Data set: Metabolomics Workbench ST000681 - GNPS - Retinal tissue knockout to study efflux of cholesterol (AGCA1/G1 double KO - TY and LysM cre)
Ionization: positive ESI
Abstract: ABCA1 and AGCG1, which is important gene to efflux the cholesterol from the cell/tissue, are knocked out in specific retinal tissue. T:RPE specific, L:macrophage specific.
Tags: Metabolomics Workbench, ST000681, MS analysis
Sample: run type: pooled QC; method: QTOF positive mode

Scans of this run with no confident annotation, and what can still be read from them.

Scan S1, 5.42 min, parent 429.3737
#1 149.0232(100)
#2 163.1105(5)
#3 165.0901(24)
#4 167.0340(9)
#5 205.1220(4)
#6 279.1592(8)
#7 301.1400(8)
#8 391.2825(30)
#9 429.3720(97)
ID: Ion formula C29H49O2+; adduct and structure open. A better scan would help confirm this. Some main peaks are unassigned, so the spectrum may be mixed.

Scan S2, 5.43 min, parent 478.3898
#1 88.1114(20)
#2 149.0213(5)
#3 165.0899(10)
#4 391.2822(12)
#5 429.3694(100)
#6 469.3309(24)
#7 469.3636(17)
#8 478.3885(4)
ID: Tentative composition C29H52NO4+. A better scan would help confirm this.

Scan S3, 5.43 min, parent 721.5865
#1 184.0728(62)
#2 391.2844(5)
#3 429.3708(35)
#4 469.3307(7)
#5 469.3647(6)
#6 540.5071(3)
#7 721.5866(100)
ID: Tentative composition C39H82N2O7P+.
Peak formulas, by exact mass: 184.0728 = C5H15NO4P+; 429.3708 = C24H49N2O4+; 469.3307 = C23H50O7P+; 469.3647 = C24H54O6P+; 721.5866 = precursor

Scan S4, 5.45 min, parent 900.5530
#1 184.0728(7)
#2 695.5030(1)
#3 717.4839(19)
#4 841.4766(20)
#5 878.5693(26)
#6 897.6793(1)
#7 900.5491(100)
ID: Tentative composition C52H80NNaO8P+.
Peak formulas, by exact mass: 841.4766 = C49H71NaO8P+ (loss of C3H9N); 900.5491 = precursor

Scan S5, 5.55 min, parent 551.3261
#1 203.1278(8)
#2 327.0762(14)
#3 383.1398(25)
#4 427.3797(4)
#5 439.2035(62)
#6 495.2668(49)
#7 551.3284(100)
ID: Tentatively bis(2,4-ditert-butylphenyl) phenyl phosphate, CC(C)(C)c1ccc(OP(=O)(Oc2ccccc2)Oc2ccc(C(C)(C)C)cc2C(C)(C)C)c(C(C)(C)C)c1 (C34H47O4P, [M+H]+).
Chance of each structure for C34H47O4P [M+H]+: bis(2,4-ditert-butylphenyl) phenyl phosphate, CC(C)(C)c1ccc(OP(=O)(Oc2ccccc2)Oc2ccc(C(C)(C)C)cc2C(C)(C)C)c(C(C)(C)C)c1: 55%; something else: 45%
Peak formulas, by exact mass: 327.0762 = C18H16O4P+; 383.1398 = C22H24O4P+ (loss of C12H24); 439.2035 = C26H32O4P+ (loss of C8H16); 495.2668 = C30H40O4P+ (loss of C4H8); 551.3284 = precursor

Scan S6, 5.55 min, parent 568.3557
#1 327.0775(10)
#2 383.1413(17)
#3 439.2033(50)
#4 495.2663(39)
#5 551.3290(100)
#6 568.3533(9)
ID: Ion C34H51NO4P+, likely [M+NH4]+ of C34H47O4P; structure open.
Chance of each structure for C34H47O4P [M+NH4]+: bis(2,4-ditert-butylphenyl) phenyl phosphate, CC(C)(C)c1ccc(OP(=O)(Oc2ccccc2)Oc2ccc(C(C)(C)C)cc2C(C)(C)C)c(C(C)(C)C)c1: 22%; CC(C)(C)c1ccc(OP(=O)(Oc2ccc(C(C)(C)C)cc2)Oc2ccc(C(C)(C)C)cc2C(C)(C)C)cc1 (in silico): 12%; something else: 66%
Peak formulas, by exact mass: 327.0775 = C18H16O4P+; 383.1413 = C22H24O4P+ (loss of C12H27N); 439.2033 = C26H32O4P+ (loss of C8H19N); 495.2663 = C30H40O4P+ (loss of C4H11N); 551.3290 = C34H48O4P+ (loss of NH3); 568.3533 = precursor

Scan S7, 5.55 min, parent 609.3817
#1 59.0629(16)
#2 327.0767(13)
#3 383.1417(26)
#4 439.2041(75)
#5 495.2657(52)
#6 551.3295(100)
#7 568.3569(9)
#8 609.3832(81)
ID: Tentative composition C36H54N2O4P+. This ion alone may not settle the call.
Peak formulas, by exact mass: 383.1417 = C22H24O4P+; 439.2041 = C26H32O4P+ (loss of C10H22N2); 495.2657 = C30H40O4P+ (loss of C6H14N2); 551.3295 = C34H48O4P+ (loss of C2H6N2); 568.3569 = C34H51NO4P+ (loss of C2H3N); 609.3832 = precursor

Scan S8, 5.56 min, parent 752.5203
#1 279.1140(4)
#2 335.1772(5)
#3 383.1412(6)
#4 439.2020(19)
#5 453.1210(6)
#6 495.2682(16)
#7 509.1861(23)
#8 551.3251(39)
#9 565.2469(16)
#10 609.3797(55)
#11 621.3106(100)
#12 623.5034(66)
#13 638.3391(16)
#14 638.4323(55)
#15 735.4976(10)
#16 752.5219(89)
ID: Tentative composition C40H76NNaO8P+. This ion alone may not settle the call.

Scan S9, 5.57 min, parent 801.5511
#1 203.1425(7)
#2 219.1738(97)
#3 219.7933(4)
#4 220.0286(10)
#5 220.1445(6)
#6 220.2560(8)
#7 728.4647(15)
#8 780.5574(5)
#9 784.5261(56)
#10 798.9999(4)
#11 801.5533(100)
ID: Tentatively Irganox 3114, CC(C)(C)c1cc(Cn2c(=O)n(Cc3cc(C(C)(C)C)c(O)c(C(C)(C)C)c3)c(=O)n(Cc3cc(C(C)(C)C)c(O)c(C(C)(C)C)c3)c2=O)cc(C(C)(C)C)c1O (C48H69N3O6, [M+NH4]+). Likely class: Benzene and substituted derivatives.
Chance of each structure for C48H69N3O6 [M+NH4]+: Irganox 3114, CC(C)(C)c1cc(Cn2c(=O)n(Cc3cc(C(C)(C)C)c(O)c(C(C)(C)C)c3)c(=O)n(Cc3cc(C(C)(C)C)c(O)c(C(C)(C)C)c3)c2=O)cc(C(C)(C)C)c1O: 66%; something else: 34%
Peak formulas, by exact mass: 203.1425 = C14H19O+; 219.1738 = C15H23O+; 220.1445 = C12H18N3O+; 728.4647 = C44H62N3O6+ (loss of C4H11N); 784.5261 = C48H70N3O6+ (loss of NH3); 801.5533 = precursor

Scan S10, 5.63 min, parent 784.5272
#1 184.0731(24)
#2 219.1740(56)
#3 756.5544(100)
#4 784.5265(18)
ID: Tentative composition C48H70N3O6+. This ion alone may not settle the call. Some main peaks are unassigned, so the spectrum may be mixed.

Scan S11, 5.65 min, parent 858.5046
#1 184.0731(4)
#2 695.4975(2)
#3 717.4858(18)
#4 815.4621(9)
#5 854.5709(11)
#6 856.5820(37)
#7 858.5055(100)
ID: Tentative composition C49H74NNaO8P+.

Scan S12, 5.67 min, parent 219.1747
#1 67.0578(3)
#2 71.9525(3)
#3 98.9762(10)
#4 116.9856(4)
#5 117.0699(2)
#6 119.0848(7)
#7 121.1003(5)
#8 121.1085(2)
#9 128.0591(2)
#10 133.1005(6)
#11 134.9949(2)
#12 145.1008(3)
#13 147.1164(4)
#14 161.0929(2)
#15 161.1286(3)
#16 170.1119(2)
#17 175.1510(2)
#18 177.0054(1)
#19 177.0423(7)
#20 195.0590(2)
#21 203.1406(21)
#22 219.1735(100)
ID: Ion C15H23O+, likely [M+H]+ of C15H22O; structure open.

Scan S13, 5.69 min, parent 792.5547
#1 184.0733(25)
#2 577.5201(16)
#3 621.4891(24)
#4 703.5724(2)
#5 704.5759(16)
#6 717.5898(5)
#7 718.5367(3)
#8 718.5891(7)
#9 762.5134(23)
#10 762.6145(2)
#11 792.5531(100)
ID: Tentative composition C45H79NO8P+. Likely class: Glycerophospholipids. A better scan would help confirm this.
Peak formulas, by exact mass: 184.0733 = C5H15NO4P+; 577.5201 = C37H69O4+; 621.4891 = C41H65O4+ (loss of C4H14NO4P); 704.5759 = C43H79NO4P+ (loss of C2O4); 762.5134 = C44H75O8P+•; 792.5531 = precursor

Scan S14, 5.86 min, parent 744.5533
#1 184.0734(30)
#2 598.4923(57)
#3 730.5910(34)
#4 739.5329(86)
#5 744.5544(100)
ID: Tentative composition C41H79NO8P+.

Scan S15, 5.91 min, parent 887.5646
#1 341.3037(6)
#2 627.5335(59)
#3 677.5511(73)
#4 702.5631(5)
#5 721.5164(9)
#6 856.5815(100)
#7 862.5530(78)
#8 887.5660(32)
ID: Tentative composition C47H84O13P+. Likely class: Glycerophospholipids.
Peak formulas, by exact mass: 341.3037 = C21H41O3+; 627.5335 = C41H71O4+; 721.5164 = C42H74O7P+ (loss of C5H10O6); 862.5530 = C45H83O13P+•; 887.5660 = precursor
